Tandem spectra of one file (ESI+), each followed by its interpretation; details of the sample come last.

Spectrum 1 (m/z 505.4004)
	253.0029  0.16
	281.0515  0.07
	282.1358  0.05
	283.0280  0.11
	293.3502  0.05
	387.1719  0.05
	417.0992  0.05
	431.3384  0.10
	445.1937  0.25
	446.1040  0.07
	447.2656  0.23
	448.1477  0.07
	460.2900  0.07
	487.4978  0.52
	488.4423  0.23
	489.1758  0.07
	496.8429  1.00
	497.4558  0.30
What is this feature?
Tentative composition C30H53N2O4+. This scan alone may not settle the call. Much of the strong signal is not assigned to this ion. RT 28.4 min.

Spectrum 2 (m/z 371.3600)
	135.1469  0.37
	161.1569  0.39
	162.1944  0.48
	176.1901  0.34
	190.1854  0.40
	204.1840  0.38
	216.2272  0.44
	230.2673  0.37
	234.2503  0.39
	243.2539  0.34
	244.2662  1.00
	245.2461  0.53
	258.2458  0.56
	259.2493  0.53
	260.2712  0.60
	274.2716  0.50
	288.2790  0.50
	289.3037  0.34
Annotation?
No confident match or formula. RT 28.3 min.

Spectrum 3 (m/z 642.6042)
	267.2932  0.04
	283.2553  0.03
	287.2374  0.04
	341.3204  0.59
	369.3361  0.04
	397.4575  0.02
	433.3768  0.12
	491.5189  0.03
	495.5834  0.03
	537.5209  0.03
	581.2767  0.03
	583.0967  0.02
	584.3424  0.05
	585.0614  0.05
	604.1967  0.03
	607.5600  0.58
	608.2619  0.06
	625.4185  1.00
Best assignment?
The ion is C39H80NO5+. RT 24.9 min.

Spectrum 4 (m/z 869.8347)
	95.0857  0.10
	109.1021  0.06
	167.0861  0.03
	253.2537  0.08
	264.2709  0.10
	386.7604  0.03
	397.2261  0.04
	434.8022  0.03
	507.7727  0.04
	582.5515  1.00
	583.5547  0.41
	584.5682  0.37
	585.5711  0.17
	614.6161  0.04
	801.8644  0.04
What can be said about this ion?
Small ions: 109.1021 C8H13+, 95.0857 C7H11+. RT 28.2 min.

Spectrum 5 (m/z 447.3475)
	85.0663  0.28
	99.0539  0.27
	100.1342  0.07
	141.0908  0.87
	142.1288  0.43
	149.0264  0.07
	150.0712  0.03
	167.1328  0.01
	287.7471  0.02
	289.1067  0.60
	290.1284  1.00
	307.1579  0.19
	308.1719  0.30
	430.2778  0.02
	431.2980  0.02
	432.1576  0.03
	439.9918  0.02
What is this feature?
Tentative composition C28H47O4+. Much of the strong signal is not assigned to this ion. RT 26.7 min.

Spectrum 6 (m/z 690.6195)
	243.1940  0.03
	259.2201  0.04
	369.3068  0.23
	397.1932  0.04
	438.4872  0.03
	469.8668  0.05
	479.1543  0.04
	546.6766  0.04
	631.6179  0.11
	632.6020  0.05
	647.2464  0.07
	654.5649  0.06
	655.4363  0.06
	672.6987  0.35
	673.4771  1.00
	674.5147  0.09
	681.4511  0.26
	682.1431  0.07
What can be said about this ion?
Tentative composition C47H80NO2+. This scan alone may not settle the call. RT 28.2 min.

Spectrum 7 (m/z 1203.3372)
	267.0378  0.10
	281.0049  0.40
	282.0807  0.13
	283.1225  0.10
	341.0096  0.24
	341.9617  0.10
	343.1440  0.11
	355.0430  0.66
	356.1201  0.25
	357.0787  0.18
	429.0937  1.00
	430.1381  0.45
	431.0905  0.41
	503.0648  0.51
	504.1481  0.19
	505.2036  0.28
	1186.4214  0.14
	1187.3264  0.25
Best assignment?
Likely siloxane background ion. This scan alone may not settle the call. RT 25.8 min.

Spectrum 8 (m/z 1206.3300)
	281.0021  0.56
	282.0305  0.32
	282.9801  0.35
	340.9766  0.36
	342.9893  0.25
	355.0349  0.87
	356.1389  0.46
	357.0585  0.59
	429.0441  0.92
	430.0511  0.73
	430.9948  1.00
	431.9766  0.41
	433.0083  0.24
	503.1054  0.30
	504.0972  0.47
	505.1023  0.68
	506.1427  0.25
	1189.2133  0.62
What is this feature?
Likely siloxane background ion. This scan alone may not settle the call. RT 25.7 min.

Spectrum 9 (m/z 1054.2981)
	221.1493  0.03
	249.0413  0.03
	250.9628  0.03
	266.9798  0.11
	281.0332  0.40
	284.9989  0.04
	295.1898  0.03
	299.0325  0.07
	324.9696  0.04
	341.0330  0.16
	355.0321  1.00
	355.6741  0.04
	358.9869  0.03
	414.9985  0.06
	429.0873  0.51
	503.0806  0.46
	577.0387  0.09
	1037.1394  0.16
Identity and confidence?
Likely siloxane background ion. This scan alone may not settle the call. RT 25.0 min.

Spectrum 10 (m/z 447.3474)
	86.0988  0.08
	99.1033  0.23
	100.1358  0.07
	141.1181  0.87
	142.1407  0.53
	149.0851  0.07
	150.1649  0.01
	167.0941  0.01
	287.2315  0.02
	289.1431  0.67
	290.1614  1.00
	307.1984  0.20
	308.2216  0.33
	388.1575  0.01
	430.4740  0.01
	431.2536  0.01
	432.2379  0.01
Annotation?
Tentative composition C28H47O4+. This scan alone may not settle the call. Much of the strong signal is not assigned to this ion. RT 25.9 min.

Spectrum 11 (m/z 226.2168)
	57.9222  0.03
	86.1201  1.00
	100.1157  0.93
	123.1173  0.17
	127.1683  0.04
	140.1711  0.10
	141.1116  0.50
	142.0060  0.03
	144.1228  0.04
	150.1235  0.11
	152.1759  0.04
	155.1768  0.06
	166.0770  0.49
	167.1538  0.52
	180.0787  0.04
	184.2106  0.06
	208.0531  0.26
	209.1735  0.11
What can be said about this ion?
Tentative composition C14H28NO+. This scan alone may not settle the call. Much of the strong signal is not assigned to this ion. RT 28.4 min.

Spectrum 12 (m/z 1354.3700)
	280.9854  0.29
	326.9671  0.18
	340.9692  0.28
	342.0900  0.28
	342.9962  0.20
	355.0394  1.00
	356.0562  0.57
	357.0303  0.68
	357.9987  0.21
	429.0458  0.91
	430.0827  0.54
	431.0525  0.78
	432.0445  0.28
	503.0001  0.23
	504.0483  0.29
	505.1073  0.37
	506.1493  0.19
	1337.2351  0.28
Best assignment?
Likely siloxane background ion. This scan alone may not settle the call. RT 26.3 min.

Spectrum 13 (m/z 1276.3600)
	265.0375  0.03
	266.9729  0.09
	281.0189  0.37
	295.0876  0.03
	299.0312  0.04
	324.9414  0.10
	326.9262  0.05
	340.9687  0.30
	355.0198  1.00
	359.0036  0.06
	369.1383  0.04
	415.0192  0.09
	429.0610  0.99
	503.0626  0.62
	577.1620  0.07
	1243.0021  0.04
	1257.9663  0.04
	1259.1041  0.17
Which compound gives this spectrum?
Likely siloxane background ion. This scan alone may not settle the call. RT 26.0 min.

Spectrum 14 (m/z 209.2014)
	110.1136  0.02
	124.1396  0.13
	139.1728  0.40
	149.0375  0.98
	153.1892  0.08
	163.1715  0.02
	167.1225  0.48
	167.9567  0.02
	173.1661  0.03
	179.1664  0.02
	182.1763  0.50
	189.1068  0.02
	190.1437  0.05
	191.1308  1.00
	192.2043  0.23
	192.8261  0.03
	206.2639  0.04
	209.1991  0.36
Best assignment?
The ion is C13H25N2+. This scan alone may not settle the call. Much of the strong signal is not assigned to this ion. RT 28.3 min.

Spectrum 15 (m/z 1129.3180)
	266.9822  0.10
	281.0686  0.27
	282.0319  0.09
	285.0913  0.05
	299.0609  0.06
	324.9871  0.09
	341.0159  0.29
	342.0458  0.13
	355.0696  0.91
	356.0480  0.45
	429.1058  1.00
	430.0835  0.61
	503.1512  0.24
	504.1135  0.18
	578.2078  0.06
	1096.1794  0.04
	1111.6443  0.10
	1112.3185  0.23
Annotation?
Likely siloxane background ion. This scan alone may not settle the call. RT 25.4 min.

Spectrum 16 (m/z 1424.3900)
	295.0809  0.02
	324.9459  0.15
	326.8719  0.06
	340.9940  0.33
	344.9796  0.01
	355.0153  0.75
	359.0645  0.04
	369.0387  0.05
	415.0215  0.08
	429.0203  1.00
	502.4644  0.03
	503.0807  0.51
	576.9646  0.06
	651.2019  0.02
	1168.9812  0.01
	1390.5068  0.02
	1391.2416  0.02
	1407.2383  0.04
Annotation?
Likely siloxane background ion. This scan alone may not settle the call. RT 26.6 min.

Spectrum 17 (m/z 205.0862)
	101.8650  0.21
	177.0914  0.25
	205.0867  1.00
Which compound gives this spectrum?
Tentative composition C12H13O3+. This scan alone may not settle the call. RT 25.9 min.
Fragment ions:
  m/z 177.0914 C11H13O2+ (CO lost)
  m/z 205.0867 C12H13O3+ precursor

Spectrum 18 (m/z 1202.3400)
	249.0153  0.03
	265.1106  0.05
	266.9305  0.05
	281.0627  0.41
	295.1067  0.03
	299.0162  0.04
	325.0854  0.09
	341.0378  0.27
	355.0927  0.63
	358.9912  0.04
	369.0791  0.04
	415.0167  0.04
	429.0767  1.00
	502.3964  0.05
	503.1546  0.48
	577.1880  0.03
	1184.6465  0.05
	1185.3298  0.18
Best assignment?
Likely siloxane background ion. This scan alone may not settle the call. RT 25.9 min.

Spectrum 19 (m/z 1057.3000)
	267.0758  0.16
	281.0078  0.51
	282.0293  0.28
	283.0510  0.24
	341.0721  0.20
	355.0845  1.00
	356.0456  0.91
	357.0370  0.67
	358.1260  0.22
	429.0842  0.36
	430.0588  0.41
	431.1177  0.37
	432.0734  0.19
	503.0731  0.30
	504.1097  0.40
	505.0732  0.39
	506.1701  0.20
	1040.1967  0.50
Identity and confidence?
Likely siloxane background ion. This scan alone may not settle the call. RT 25.0 min.

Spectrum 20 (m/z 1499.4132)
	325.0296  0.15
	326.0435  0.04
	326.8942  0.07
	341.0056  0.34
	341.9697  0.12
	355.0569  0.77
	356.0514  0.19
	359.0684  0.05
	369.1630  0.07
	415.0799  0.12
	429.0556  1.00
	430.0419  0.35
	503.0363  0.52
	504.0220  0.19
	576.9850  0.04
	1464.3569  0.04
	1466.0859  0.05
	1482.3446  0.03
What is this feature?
Likely siloxane background ion. This scan alone may not settle the call. RT 26.8 min.

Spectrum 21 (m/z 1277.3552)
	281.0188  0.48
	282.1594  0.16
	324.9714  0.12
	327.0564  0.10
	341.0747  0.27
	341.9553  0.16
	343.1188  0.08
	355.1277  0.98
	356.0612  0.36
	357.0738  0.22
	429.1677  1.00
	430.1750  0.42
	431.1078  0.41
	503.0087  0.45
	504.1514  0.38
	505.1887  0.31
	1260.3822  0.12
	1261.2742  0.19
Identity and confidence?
Likely siloxane background ion. This scan alone may not settle the call. RT 26.2 min.

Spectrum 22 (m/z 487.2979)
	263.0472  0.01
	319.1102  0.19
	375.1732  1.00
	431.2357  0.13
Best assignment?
[M+H]+ of C29H43O4P; best candidate, uncertain: CC(C)(C)c1cc2c(c(C(C)(C)C)c1)OP(=O)(O)Oc1c(cc(C(C)(C)C)cc1C(C)(C)C)C2. RT 27.2 min.
Fragment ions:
  m/z 319.1102 C17H20O4P+ (C12H24 lost)
  m/z 375.1732 C21H28O4P+ (C8H16 lost)
  m/z 431.2357 C25H36O4P+ (C4H8 lost)
Possible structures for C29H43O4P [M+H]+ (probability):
  CC(C)(C)c1cc2c(c(C(C)(C)C)c1)OP(=O)(O)Oc1c(cc(C(C)(C)C)cc1C(C)(C)C)C2 0.54
  CC(C)(C)c1ccc2c(C(C)(C)C)c1Cc1c(C(C)(C)C)ccc(c1C(C)(C)C)OP(=O)(O)O2 0.04
  COP1(=O)Oc2c(cc(C(C)(C)C)cc2C(C)(C)C)-c2cc(C(C)(C)C)cc(C(C)(C)C)c2O1 0.04
  CC(C)(C)c1cc2c(c(C(C)(C)C)c1)Cc1c(cc(C(C)(C)C)cc1C(C)(C)C)OP(=O)(O)O2 0.04
  something else 0.34

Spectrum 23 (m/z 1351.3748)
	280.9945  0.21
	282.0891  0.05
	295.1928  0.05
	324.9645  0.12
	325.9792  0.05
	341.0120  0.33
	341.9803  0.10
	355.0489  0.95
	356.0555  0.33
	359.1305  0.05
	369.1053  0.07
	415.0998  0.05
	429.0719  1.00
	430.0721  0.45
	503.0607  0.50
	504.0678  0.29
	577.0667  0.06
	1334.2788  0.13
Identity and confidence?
Likely siloxane background ion. This scan alone may not settle the call. RT 26.3 min.

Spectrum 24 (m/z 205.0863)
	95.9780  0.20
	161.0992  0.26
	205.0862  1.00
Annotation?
Tentative composition C12H13O3+. This scan alone may not settle the call. RT 26.9 min.

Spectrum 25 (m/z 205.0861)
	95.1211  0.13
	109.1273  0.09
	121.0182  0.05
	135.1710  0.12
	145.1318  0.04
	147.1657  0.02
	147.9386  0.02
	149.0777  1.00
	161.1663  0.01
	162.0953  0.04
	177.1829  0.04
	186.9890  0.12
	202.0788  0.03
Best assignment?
Tentative composition C12H13O3+. This scan alone may not settle the call. Much of the strong signal is not assigned to this ion. RT 28.3 min.

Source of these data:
Source: Homo sapiens
MS platform: LTQ Velos ETD
Method: LC-MS/MS lipidomics, positive mode
Material: cerebrospinal fluid
Clinical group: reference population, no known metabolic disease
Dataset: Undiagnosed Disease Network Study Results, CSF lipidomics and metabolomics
